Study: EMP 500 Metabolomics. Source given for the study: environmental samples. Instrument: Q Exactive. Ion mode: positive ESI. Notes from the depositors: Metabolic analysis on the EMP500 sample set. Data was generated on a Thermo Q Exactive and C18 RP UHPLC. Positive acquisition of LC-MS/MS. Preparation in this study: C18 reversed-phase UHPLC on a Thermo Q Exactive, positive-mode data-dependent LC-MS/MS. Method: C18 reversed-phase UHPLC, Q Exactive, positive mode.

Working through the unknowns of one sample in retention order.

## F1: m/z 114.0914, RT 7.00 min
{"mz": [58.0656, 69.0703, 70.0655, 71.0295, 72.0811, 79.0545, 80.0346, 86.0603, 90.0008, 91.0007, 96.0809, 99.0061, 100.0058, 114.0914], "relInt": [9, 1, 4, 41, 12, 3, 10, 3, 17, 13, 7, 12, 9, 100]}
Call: The ion is C6H12NO+.

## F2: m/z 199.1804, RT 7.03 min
{"mz": [60.0131, 68.9080, 72.9350, 74.0968, 98.0601, 100.0758, 111.0918, 136.0017, 139.0867, 140.0907, 146.1747, 158.1536, 182.0497, 199.1807], "relInt": [4, 4, 4, 100, 6, 22, 5, 5, 7, 5, 5, 9, 6, 40], "ion": ["", "", "", "C4H12N+", "C5H8NO+", "C5H10NO+ (loss of C6H13N)", "C6H11N2+ (loss of C5H12O)", "", "", "", "", "C9H20NO+ (loss of C2H3N)", "", "C11H23N2O+ precursor"]}
Call: Likely formula C11H22N2O ([M+H]+, ion C11H23N2O+).
Structure candidates for C11H22N2O [M+H]+, most likely first: 3-cyclohexyl-1,1-diethylurea, CCN(CC)C(=O)NC1CCCCC1 (36%); something else (64%)

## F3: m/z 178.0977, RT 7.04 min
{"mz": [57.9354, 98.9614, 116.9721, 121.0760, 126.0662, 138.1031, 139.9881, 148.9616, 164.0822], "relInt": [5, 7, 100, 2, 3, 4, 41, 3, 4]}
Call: Best ion formula, uncertain: C9H12N3O+. This scan alone may not settle the call. Much of the strong signal is not assigned to this ion.

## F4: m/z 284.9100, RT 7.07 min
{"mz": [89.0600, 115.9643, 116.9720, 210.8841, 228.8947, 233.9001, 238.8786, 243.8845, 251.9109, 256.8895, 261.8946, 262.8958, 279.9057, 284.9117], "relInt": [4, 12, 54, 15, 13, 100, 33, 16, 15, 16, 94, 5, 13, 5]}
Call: Likely inorganic or metal-containing ion.

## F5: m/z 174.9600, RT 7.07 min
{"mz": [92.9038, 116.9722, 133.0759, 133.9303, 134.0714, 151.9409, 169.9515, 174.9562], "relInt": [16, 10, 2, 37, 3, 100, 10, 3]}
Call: Likely inorganic or metal-containing ion.

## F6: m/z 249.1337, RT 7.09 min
{"mz": [80.9480, 124.0872, 125.0710, 139.9270, 148.0875, 162.0429, 163.0455, 165.1139, 166.0979, 190.0979, 203.9136, 207.1248, 208.1089, 249.1354], "relInt": [3, 51, 10, 3, 5, 100, 3, 3, 4, 14, 3, 12, 6, 13], "ion": ["", "C6H10N3+", "C6H9N2O+", "", "C8H10N3+", "C8H6N2O2+•", "", "", "C8H12N3O+ (loss of C4H5NO)", "C10H12N3O+ (loss of C2H5NO)", "", "C10H15N4O+ (loss of C2H2O)", "C10H14N3O2+ (loss of C2H3N)", "C12H17N4O2+ precursor"]}
Call: Best ion formula, uncertain: C12H17N4O2+. This ion alone may not settle the call.

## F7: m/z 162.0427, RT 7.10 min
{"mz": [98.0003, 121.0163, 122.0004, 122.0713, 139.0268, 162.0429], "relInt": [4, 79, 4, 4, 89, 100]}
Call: The ion is C6H9KN3+. This ion alone may not settle the call.

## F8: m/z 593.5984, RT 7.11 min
{"mz": [309.3263, 310.3095, 311.3132, 327.3371, 593.6006], "relInt": [29, 100, 12, 24, 5], "ion": ["C20H41N2+", "C20H40NO+", "", "C20H43N2O+", "C38H77N2O2+ precursor"]}
Call: Likely CCCCCCCCCCCCCCCCCC(=O)NCCNC(=O)CCCCCCCCCCCCCCCCC or a close isomer (C38H76N2O2, [M+H]+).
Structure candidates for C38H76N2O2 [M+H]+, most likely first: CCCCCCCCCCCCCCCCCC(=O)NCCNC(=O)CCCCCCCCCCCCCCCCC (75%); something else (25%)

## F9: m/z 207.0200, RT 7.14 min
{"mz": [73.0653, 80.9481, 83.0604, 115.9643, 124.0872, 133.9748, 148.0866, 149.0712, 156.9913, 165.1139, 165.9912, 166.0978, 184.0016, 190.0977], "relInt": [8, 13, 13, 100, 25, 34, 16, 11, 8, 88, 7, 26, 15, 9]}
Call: No formula scored well. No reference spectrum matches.

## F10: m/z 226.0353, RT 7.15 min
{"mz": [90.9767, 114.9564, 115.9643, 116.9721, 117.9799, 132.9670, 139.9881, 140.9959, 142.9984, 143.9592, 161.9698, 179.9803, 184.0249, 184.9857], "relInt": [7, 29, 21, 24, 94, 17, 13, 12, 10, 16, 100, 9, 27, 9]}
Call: Likely inorganic or metal-containing ion.

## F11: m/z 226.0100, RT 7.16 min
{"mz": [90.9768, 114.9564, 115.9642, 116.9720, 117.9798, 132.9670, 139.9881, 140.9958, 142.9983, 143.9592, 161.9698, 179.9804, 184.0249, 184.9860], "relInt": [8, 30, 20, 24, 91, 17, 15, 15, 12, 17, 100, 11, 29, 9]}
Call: Likely inorganic or metal-containing ion.

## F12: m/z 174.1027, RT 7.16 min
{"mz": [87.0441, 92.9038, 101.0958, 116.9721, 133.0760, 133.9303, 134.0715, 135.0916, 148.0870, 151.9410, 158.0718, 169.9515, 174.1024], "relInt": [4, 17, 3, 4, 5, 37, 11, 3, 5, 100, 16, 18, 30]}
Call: Best ion formula, uncertain: C10H12N3+. This scan alone may not settle the call. Much of the strong signal is not assigned to this ion.

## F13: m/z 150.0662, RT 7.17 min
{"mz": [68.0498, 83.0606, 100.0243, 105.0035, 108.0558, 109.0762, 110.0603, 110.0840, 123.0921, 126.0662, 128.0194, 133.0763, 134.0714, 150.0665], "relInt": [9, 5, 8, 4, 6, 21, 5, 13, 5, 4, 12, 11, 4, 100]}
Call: Best ion formula, uncertain: C7H8N3O+. This scan alone may not settle the call.

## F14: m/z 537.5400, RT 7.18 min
{"mz": [62.8854, 80.9482, 128.0876, 140.0232, 145.0991, 189.8884, 281.2946, 282.2787, 299.3056, 375.0778, 537.5370], "relInt": [2, 3, 3, 4, 3, 2, 31, 100, 21, 3, 6], "ion": ["", "", "", "", "", "", "C18H37N2+", "C18H36NO+", "C18H39N2O+", "", "C34H69N2O2+ precursor"]}
Call: Likely N-[2-(hexadecanoylamino)ethyl]hexadecanamide, CCCCCCCCCCCCCCCC(=O)NCCNC(=O)CCCCCCCCCCCCCCC or a close isomer (C34H68N2O2, [M+H]+).
Structure candidates for C34H68N2O2 [M+H]+, most likely first: N-[2-(hexadecanoylamino)ethyl]hexadecanamide, CCCCCCCCCCCCCCCC(=O)NCCNC(=O)CCCCCCCCCCCCCCC (71%); something else (29%)

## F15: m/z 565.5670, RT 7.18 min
{"mz": [281.2949, 282.2786, 283.2824, 299.3052, 300.3070, 309.3260, 310.3097, 311.3138, 327.3369, 328.3406, 565.5664], "relInt": [30, 100, 9, 22, 2, 26, 94, 10, 21, 2, 9], "ion": ["C18H37N2+", "C18H36NO+", "", "C18H39N2O+", "", "C20H41N2+", "C20H40NO+", "", "C20H43N2O+", "", "C36H73N2O2+ precursor"]}
Call: Likely N-[2-(hexadecanoylamino)ethyl]octadecanamide, CCCCCCCCCCCCCCCCCC(=O)NCCNC(=O)CCCCCCCCCCCCCCC or a close isomer (C36H72N2O2, [M+H]+).
Structure candidates for C36H72N2O2 [M+H]+, most likely first: N-[2-(hexadecanoylamino)ethyl]octadecanamide, CCCCCCCCCCCCCCCCCC(=O)NCCNC(=O)CCCCCCCCCCCCCCC (73%); something else (27%)

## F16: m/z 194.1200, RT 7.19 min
{"mz": [58.0656, 89.0597, 107.0492, 124.0863, 135.0443, 135.0913, 136.0476, 136.0871, 151.0861, 151.0975, 152.0814, 152.1182, 176.0816, 194.1171], "relInt": [19, 4, 3, 1, 52, 5, 2, 4, 4, 1, 5, 4, 4, 100], "ion": ["C3H8N+", "", "C7H7O+ (loss of C4H9NO)", "", "C8H7O2+ (loss of C3H9N)", "", "", "", "", "", "", "", "", "C11H16NO2+ precursor"]}
Call: Likely formula C11H15NO2 ([M+H]+, ion C11H16NO2+).

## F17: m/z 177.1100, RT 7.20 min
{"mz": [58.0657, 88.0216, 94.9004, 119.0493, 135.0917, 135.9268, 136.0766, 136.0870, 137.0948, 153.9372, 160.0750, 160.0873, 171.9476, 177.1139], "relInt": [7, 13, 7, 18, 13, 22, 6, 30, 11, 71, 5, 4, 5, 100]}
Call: By mass alone: 58.0657 C3H8N+. No formula scored well. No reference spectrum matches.

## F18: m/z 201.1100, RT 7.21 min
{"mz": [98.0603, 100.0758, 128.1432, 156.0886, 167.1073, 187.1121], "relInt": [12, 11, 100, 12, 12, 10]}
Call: Losses from the precursor: CH3NO to 156.0886. No formula scored well. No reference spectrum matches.

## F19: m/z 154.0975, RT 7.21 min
{"mz": [59.0609, 70.0654, 89.0020, 90.0007, 95.0603, 98.0073, 99.0061, 101.0113, 109.0760, 112.0871, 113.1070, 126.0663, 136.0867, 154.0973], "relInt": [16, 11, 38, 25, 10, 18, 19, 20, 13, 36, 11, 97, 11, 100], "ion": ["C2H7N2+ (loss of C5H5NO)", "C4H8N+ (loss of C3H4N2O)", "", "", "C5H7N2+ (loss of C2H5NO)", "", "", "", "C6H9N2+ (loss of CH3NO)", "C5H10N3+ (loss of C2H2O)", "", "C5H8N3O+ (loss of C2H4)", "C7H10N3+ (loss of H2O)", "C7H12N3O+ precursor"]}
Call: Likely formula C7H11N3O ([M+H]+, ion C7H12N3O+).
Structure candidates for C7H11N3O [M+H]+, most likely first: N-Acetylhistamine, CC(=O)NCCc1c[nH]cn1 (34%); something else (66%)

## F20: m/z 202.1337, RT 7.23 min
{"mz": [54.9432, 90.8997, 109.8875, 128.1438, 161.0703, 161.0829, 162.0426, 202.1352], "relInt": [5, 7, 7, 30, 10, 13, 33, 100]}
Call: Best ion formula, uncertain: C12H16N3+. This scan alone may not settle the call.

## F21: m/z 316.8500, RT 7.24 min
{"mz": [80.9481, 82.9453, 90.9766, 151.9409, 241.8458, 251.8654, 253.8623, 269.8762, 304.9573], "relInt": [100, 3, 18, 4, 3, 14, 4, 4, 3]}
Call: Likely inorganic or metal-containing ion.

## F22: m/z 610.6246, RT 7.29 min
{"mz": [80.9481, 91.0575, 281.2953, 282.2785, 283.2823, 299.3056, 309.3245, 310.3099, 311.3143, 327.3370, 490.5221, 565.5691, 566.5660, 572.8565], "relInt": [7, 8, 40, 100, 5, 22, 40, 95, 8, 26, 4, 38, 6, 5], "ion": ["", "", "C18H37N2+", "C18H36NO+", "", "C18H39N2O+", "", "C20H40NO+", "", "C20H43N2O+", "", "C36H73N2O2+ (loss of C2H7N)", "C35H72N3O2+ (loss of C3H8)", ""]}
Call: Best ion formula, uncertain: C38H80N3O2+. This ion alone may not settle the call.

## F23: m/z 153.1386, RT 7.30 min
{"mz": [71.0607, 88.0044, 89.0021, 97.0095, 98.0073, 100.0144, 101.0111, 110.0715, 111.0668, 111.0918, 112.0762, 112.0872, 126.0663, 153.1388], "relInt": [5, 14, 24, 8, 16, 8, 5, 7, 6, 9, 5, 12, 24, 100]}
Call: Best ion formula, uncertain: C9H17N2+. This scan alone may not settle the call.

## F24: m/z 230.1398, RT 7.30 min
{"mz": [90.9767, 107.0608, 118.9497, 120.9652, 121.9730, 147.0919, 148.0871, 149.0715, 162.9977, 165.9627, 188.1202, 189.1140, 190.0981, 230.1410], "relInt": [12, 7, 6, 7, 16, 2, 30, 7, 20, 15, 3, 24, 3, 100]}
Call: Best ion formula, uncertain: C12H16N5+. This scan alone may not settle the call.

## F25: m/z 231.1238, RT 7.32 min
{"mz": [83.0604, 90.9768, 104.0081, 107.0607, 121.9726, 125.0710, 148.0870, 149.0710, 150.0662, 162.9977, 189.1143, 190.0970, 190.1127, 231.1238], "relInt": [6, 14, 2, 12, 2, 3, 27, 20, 12, 21, 20, 15, 2, 100], "ion": ["C4H7N2+", "", "", "C6H7N2+", "", "C6H9N2O+", "C8H10N3+ (loss of C4H5NO)", "C8H9N2O+ (loss of C4H6N2)", "C7H8N3O+ (loss of C5H7N)", "", "C10H13N4+ (loss of C2H2O)", "C10H12N3O+ (loss of C2H3N)", "", "C12H15N4O+ precursor"]}
Call: The ion is C12H15N4O+. This scan alone may not settle the call.

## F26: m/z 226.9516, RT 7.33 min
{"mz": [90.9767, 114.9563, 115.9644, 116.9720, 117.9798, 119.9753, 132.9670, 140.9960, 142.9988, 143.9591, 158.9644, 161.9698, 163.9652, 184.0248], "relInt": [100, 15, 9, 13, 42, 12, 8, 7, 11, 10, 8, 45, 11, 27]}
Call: Likely inorganic or metal-containing ion.

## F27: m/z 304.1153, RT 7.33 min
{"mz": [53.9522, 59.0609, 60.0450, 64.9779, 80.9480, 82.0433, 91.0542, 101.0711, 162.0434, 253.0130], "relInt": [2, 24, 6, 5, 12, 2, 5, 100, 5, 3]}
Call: By mass alone: 101.0711 C4H9N2O+, 91.0542 C7H7+, 60.0450 C2H6NO+, 59.0609 C2H7N2+. Ranked ion formulas (unconfirmed): C12H14N7O3+ 0.12. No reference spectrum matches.

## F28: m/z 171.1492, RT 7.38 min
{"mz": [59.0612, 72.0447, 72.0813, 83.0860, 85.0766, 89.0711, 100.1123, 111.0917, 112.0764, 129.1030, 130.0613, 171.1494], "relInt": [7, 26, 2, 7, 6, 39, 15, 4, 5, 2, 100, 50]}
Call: Likely formula C9H18N2O ([M+H]+, ion C9H19N2O+).

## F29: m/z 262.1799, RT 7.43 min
{"mz": [50.0390, 57.0703, 58.0656, 59.0609, 64.9780, 67.9609, 69.0858, 80.9480, 108.0117, 108.9528, 262.1801], "relInt": [2, 5, 26, 12, 3, 2, 2, 13, 2, 2, 100], "ion": ["", "C4H9+", "C3H8N+", "", "", "", "", "", "", "", "C16H24NO2+ precursor"]}
Call: Best ion formula, uncertain: C16H24NO2+. This scan alone may not settle the call.
Structure candidates for C16H25NO3 [M+H-H2O]+, most likely first: Axomadol, COc1cccc(C2(O)CC(O)CCC2CN(C)C)c1 (26%); something else (74%)
